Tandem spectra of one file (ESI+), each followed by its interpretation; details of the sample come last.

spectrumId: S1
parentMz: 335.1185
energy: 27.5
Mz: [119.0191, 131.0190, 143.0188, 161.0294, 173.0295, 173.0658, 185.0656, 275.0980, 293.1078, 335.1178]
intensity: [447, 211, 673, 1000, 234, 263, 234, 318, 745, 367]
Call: Neutral losses: C2H2O to 293.1078, C2H4O2 to 275.0980, C6H10O5 to 173.0658. No confident formula. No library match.

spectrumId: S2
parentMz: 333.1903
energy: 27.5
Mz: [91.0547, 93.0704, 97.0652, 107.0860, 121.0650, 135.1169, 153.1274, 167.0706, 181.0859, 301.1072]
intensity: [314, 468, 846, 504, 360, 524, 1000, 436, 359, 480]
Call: Ion C16H29O7+, likely [M+H]+ of C16H28O7; structure open.
Annotated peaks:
91.0547 C7H7+
93.0704 C7H9+
97.0652 C6H9O+
107.0860 C8H11+
121.0650 C8H9O+
135.1169 C10H15+
153.1274 C10H17O+
167.0706 C9H11O3+
181.0859 C10H13O3+

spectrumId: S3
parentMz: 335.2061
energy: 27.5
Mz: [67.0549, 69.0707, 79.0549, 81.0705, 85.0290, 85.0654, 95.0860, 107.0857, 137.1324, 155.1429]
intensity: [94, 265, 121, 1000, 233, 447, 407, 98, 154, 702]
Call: Ion C16H31O7+, likely [M+H]+ of C16H30O7; structure open.
Annotated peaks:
67.0549 C5H7+
69.0707 C5H9+
79.0549 C6H7+
81.0705 C6H9+
85.0290 C4H5O2+
85.0654 C5H9O+
95.0860 C7H11+
107.0857 C8H11+
137.1324 C10H17+
155.1429 C10H19O+

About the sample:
Study organism: Cinnamomum camphora
Acquired on: Q Exactive
Data set: Reference metabolome of Cinnamomum camphora, several tissues, redundant spectra removed
